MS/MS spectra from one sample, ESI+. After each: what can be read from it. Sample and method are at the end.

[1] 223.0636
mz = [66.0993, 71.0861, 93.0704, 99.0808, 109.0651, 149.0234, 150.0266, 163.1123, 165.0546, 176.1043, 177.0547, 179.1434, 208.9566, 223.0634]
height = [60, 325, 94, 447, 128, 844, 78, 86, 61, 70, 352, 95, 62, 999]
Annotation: Likely calcium adduct ion: CaC10H15O3+. A better scan would help confirm this. RT 18.1 min.

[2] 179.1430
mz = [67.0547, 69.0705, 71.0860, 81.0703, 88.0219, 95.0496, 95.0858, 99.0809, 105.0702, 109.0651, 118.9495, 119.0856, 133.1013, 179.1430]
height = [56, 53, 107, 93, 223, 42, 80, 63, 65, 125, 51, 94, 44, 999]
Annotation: Ion formula C12H19O+; adduct and structure open. RT 18.1 min.
Peaks:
  67.0547 C5H7+
  69.0705 C5H9+
  71.0860 C5H11+
  81.0703 C6H9+ (C6H10O lost)
  95.0496 C6H7O+ (C6H12 lost)
  95.0858 C7H11+ (C5H8O lost)
  99.0809 C6H11O+ (C6H8 lost)
  105.0702 C8H9+ (C4H10O lost)
  109.0651 C7H9O+ (C5H10 lost)
  119.0856 C9H11+ (C3H8O lost)
  133.1013 C10H13+ (C2H6O lost)
  179.1430 C12H19O+ precursor

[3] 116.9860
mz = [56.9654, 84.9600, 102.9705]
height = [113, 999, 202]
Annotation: Reads as inorganic or metal-containing ion. RT 18.1 min.

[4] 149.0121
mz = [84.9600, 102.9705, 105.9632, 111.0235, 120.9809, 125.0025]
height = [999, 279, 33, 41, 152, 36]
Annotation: Likely calcium adduct ion: CaC3H9O4+. RT 18.1 min.

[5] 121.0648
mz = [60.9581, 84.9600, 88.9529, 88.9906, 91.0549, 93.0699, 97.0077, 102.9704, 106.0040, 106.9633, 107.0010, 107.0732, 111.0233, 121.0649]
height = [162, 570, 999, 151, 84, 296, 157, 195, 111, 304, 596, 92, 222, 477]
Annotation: Ion formula C8H9O+; adduct and structure open. May be an in-source fragment. Much of the strong signal is not assigned to this ion. RT 18.1 min.

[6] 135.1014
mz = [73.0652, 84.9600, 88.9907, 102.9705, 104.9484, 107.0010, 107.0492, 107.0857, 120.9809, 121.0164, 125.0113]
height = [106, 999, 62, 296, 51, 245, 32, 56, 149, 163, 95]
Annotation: Ion formula C6H15O3+; adduct and structure open. Much of the strong signal is not assigned to this ion. RT 18.1 min.

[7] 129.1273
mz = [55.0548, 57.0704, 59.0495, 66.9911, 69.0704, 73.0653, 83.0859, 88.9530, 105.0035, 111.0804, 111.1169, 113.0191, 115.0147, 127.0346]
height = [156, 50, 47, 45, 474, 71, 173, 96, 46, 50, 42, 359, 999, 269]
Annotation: Ion C8H17O+, likely [M+H]+ of C8H16O; structure open. Much of the strong signal is not assigned to this ion. RT 18.1 min.

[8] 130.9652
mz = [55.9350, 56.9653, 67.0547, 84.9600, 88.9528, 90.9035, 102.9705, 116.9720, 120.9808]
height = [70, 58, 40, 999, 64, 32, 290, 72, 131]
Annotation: Reads as inorganic or metal-containing ion. RT 18.1 min.

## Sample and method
Species: Pavona decussata
Instrument: ThermoTM Q-ExactiveTM mass spectrometer
Preparation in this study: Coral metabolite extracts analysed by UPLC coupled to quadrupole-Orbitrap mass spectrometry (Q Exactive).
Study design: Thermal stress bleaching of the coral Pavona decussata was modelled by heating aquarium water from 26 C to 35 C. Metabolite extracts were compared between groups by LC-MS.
Material: coral
Study: Metabolomics of thermal stress-induced coral blenching
